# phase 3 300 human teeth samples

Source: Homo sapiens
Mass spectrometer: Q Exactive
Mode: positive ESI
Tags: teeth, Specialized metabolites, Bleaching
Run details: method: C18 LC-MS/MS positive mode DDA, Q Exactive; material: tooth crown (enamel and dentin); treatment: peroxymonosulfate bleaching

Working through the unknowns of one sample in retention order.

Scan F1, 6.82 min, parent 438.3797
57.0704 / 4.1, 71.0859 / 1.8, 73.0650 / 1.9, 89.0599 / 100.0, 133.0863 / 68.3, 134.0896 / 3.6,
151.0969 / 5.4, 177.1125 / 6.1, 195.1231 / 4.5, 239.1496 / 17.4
Likely formula C23H48O6 ([M+NH4]+, ion C23H52NO6+). Class: Organooxygen compounds.
Peak assignments: 239.1496 C10H23O6+; 195.1231 C8H19O5+; 151.0969 C6H15O4+; 57.0704 C4H9+
Candidates for C23H48O6 [M+NH4]+, with the chance of each: 2-[2-[2-[2-(2-tridecoxyethoxy)ethoxy]ethoxy]ethoxy]ethanol, CCCCCCCCCCCCCOCCOCCOCCOCCOCCO, p=0.13; CCCCCCCCCCCC(C)OCCOCCOCCOCCOCCO (in silico), p=0.08; CCCCCCCC(CCCCC)OCCOCCOCCOCCOCCO, p=0.03; none of these, p=0.76

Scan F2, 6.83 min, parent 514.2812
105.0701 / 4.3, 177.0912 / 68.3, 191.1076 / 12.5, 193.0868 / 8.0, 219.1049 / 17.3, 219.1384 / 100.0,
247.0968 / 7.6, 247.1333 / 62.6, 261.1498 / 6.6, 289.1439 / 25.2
Ion formula probably C29H40NO7+.
Peak assignments: 289.1439 C17H21O4+; 261.1498 C16H21O3+; 247.1333 C15H19O3+; 247.0968 C14H15O4+; 219.1384 C14H19O2+; 219.1049 C16H13N+•; 193.0868 C11H13O3+; 191.1076 C12H15O2+; 177.0912 C11H13O2+; 105.0701 C8H9+
Candidates for C29H36O7 [M+NH4]+, with the chance of each: CCCc1c(OCCCOc2ccc(C(C)=O)c(O)c2CC2CC2)ccc2c1OC(C(=O)OC)CC2, p=0.04; C=CCc1c(OCCCOc2ccc3c(c2CCC)OC(C(=O)OC)CC3)ccc(C(C)=O)c1OC, p=0.04; CCCc1c(OCCCOc2ccc(C(C)=O)c(OC)c2CC2CC2)ccc2c1OC(C(=O)O)CC2, p=0.03; none of these, p=0.89

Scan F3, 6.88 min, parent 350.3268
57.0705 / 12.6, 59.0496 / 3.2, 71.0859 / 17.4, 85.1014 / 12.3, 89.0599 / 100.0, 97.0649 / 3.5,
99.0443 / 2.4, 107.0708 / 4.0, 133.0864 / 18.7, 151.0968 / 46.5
[M+NH4]+ of C19H40O4; a weak lead is 2-[2-(2-tridecoxyethoxy)ethoxy]ethanol, CCCCCCCCCCCCCOCCOCCOCCO or something close to it.
Peak assignments: 151.0968 C6H15O4+; 107.0708 C4H11O3+; 85.1014 C6H13+; 71.0859 C5H11+; 57.0705 C4H9+
Candidates for C19H40O4 [M+NH4]+, with the chance of each: 2-[2-(2-tridecoxyethoxy)ethoxy]ethanol, CCCCCCCCCCCCCOCCOCCOCCO, p=0.57; 2-[2-[2-(11-methyldodecoxy)ethoxy]ethoxy]ethanol, CC(C)CCCCCCCCCCOCCOCCOCCO, p=0.07; none of these, p=0.36

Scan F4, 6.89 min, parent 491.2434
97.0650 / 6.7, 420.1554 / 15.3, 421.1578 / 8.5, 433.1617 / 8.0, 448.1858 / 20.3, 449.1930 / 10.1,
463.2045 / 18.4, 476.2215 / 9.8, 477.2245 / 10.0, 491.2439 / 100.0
Small ions: 97.0650 C6H9O+.

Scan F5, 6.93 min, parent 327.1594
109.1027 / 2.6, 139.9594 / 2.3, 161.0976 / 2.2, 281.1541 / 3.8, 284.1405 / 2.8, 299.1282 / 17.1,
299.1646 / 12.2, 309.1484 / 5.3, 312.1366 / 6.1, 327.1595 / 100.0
Likely formula C20H22O4 ([M+H]+, ion C20H23O4+).
Peak assignments: 327.1595 C20H23O4+ precursor; 312.1366 C19H20O4+•; 309.1484 C20H21O3+ loss of H2O; 299.1646 C19H23O3+ loss of CO; 299.1282 C18H19O4+ loss of C2H4; 281.1541 C19H21O2+ loss of CH2O2
Candidates for C20H22O4 [M+H]+, with the chance of each: Uncinatone, CC1=C(C)C2=CC(=O)c3c(O)c4c(c(O)c3C2(C)CC1)OC(C)C4, p=0.10; none of these, p=0.90

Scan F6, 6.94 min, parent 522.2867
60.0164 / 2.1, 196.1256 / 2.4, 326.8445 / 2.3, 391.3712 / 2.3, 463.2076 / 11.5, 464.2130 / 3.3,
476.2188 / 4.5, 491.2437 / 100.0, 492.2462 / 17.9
Tentative formulas, best first: C31H40NO6+ (score 0.11, explains 42%).

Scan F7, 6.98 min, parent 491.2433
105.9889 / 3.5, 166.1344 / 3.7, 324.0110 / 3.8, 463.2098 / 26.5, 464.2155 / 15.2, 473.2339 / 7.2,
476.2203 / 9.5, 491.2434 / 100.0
Precursor loses H2O to 473.2339. Small ions: 166.1344 C9H16N3+.

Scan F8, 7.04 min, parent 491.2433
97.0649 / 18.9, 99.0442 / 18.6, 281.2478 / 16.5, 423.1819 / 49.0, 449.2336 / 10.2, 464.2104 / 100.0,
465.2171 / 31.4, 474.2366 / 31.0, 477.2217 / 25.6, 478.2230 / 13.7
Precursor loses C2H2O to 449.2336, C5H8 to 423.1819. Small ions: 99.0442 C5H7O2+, 97.0649 C6H9O+.
